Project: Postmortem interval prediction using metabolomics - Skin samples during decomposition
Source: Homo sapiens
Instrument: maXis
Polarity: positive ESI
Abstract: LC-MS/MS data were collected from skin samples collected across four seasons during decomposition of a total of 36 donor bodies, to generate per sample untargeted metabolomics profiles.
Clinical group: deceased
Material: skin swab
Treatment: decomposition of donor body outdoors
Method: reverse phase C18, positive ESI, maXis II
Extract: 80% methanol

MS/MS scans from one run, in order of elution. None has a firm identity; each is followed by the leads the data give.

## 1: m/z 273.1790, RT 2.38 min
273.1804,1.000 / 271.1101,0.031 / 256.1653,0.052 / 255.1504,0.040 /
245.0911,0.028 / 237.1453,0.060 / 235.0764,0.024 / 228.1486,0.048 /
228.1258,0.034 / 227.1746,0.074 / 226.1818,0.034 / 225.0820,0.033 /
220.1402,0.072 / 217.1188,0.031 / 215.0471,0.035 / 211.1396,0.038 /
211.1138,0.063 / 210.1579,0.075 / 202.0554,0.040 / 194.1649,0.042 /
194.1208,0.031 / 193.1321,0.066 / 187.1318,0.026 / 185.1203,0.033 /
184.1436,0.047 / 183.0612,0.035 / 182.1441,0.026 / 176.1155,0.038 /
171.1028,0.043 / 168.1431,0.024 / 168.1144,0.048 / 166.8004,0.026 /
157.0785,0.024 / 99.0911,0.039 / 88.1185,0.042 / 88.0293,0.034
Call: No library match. Formula: undetermined. Neutral losses: CH2O2 to 227.1746, C4H8 to 217.1188. Fragments with one fitting formula: 99.0911 C5H11N2+.

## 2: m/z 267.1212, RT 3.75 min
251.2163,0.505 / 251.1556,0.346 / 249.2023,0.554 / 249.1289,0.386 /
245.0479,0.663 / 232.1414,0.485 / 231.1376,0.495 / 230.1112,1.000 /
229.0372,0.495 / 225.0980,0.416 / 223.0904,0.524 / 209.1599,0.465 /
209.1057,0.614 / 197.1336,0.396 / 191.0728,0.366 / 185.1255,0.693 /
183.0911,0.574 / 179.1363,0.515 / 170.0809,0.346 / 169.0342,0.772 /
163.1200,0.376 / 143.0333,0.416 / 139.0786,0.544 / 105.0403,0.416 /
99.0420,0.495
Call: Tentative composition C14H19O5+. This spectrum alone may not be enough to confirm it.

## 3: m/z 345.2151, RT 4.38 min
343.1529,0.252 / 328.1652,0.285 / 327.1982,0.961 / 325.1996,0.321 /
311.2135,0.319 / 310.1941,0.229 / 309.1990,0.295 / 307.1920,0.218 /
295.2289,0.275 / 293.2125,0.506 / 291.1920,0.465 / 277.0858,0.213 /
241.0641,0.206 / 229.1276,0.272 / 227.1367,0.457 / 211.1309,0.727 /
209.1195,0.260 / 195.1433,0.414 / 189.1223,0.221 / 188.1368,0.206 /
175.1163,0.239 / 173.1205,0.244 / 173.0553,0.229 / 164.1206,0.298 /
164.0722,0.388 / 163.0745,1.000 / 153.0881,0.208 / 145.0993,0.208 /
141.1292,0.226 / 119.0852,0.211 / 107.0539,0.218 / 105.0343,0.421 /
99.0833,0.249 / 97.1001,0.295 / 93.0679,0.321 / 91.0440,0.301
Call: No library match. Formula: undetermined. Fragments with one fitting formula: 141.1292 C9H17O+, 97.1001 C7H13+.

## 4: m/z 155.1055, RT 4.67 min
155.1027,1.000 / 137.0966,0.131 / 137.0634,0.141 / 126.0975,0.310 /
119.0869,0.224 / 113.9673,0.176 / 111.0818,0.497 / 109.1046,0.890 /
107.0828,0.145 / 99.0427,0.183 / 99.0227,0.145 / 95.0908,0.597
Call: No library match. Formula: undetermined. Neutral losses: H2O to 137.0966, C4H8 to 99.0427.

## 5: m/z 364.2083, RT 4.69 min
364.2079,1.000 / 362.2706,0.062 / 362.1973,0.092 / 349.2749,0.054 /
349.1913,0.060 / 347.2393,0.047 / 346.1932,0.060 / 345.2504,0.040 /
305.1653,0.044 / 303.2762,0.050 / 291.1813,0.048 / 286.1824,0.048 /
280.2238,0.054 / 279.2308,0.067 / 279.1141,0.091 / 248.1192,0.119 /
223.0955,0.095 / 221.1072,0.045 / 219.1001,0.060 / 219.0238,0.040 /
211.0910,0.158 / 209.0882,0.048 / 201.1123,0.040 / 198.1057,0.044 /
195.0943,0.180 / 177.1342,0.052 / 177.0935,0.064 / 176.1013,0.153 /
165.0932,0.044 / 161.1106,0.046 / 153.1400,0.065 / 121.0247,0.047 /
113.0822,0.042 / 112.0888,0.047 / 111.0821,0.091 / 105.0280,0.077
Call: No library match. Formula: undetermined. Fragments with one fitting formula: 153.1400 C9H17N2+, 111.0821 C7H11O+.

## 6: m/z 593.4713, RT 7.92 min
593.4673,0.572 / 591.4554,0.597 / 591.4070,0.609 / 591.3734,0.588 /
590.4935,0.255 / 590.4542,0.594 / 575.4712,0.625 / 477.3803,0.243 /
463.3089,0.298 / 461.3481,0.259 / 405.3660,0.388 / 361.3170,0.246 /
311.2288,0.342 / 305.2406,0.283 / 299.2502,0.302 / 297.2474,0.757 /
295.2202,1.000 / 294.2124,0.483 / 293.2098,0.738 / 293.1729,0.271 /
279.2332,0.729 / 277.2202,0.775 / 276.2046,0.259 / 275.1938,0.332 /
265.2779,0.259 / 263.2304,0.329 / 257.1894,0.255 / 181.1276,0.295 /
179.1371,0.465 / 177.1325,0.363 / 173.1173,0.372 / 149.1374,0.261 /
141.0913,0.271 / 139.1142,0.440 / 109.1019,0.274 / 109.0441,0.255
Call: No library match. Formula: undetermined. Fragments with one fitting formula: 109.1019 C8H13+.

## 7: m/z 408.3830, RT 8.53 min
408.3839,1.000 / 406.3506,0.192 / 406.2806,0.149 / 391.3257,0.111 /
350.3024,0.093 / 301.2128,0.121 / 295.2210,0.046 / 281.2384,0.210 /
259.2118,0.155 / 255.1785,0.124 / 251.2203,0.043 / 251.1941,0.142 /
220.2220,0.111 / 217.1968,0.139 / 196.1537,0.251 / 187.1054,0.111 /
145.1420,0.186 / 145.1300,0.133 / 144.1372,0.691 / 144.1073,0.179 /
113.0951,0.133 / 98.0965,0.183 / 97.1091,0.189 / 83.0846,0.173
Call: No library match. Formula: undetermined. Fragments with one fitting formula: 98.0965 C6H12N+, 83.0846 C6H11+.
